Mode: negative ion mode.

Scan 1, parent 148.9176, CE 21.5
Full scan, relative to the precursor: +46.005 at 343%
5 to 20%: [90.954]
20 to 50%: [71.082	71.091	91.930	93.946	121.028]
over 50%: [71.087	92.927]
Reads as inorganic or metal-containing ion. A better scan would help confirm this. RT 12.7 min.

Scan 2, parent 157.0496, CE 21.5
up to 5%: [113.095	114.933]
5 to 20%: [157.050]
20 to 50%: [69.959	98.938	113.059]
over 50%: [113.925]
Reads as inorganic or metal-containing ion. The spectrum may be mixed. RT 12.7 min.

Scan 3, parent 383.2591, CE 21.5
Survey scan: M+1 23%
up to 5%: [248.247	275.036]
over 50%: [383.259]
Best ion formula, uncertain: C25H35O3-. A better scan would help confirm this. RT 12.7 min.

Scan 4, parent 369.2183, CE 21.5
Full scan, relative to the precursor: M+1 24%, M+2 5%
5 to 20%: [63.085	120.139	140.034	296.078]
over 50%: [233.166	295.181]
Best ion formula, uncertain: C22H29N2O3-. A better scan would help confirm this. RT 12.7 min.
Fragment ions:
233.166 C14H21N2O-
295.181 C19H23N2O- (loss of C3H6O2)

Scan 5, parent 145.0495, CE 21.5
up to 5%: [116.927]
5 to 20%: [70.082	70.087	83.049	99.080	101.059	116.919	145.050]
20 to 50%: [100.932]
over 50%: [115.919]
Reads as inorganic or metal-containing ion. The spectrum may be mixed. RT 12.7 min.

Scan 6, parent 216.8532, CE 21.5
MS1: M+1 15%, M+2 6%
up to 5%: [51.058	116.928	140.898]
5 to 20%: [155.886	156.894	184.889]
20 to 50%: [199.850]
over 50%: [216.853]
Reads as inorganic or metal-containing ion. RT 12.7 min.

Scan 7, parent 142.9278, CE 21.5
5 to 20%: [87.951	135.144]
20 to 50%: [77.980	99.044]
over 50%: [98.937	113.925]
Reads as inorganic or metal-containing ion. The spectrum may be mixed. RT 12.7 min.

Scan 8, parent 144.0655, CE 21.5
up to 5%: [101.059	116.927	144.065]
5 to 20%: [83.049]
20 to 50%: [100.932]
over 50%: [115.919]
Reads as inorganic or metal-containing ion. RT 12.7 min.

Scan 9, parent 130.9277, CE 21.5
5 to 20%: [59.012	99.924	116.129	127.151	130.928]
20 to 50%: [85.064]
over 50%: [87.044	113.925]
Reads as inorganic or metal-containing ion. The spectrum may be mixed. RT 12.7 min.

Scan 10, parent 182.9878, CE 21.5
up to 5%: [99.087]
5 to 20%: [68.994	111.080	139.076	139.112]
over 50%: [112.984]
Reads as inorganic or metal-containing ion. A better scan would help confirm this. The spectrum may be mixed. RT 12.7 min.

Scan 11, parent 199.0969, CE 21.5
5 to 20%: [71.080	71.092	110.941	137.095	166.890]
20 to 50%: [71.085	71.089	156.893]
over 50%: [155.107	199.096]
Best ion formula, uncertain: C10H15O4-. Possibly formed in the source. RT 12.7 min.

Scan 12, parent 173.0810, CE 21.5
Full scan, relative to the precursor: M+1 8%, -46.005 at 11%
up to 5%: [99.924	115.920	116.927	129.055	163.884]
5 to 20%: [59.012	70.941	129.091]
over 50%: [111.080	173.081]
Reads as inorganic or metal-containing ion. A better scan would help confirm this. RT 12.7 min.

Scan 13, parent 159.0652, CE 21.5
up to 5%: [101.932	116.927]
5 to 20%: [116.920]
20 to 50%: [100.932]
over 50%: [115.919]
Reads as inorganic or metal-containing ion. The spectrum may be mixed. RT 12.7 min.

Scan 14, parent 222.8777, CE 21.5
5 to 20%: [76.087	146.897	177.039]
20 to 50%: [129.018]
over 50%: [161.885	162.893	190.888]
Reads as inorganic or metal-containing ion. RT 12.7 min.

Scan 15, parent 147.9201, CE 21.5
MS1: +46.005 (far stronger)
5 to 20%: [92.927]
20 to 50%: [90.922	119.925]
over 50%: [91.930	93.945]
Reads as inorganic or metal-containing ion. RT 12.7 min.

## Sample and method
Sample origin: Solanum lycopersicum
Acquired on: Thermo Q Exactive Plus Orbitrap
Run details: treatment: control (no waterlogging); method: C30 reversed phase, negative mode; material: roots; extract: isopropanol/chloroform/methanol lipid extraction; strain: Moneymaker; chromatography: Reversed phase; Thermo Accucore C30 (150 x 2.1mm,2.6um)
Title: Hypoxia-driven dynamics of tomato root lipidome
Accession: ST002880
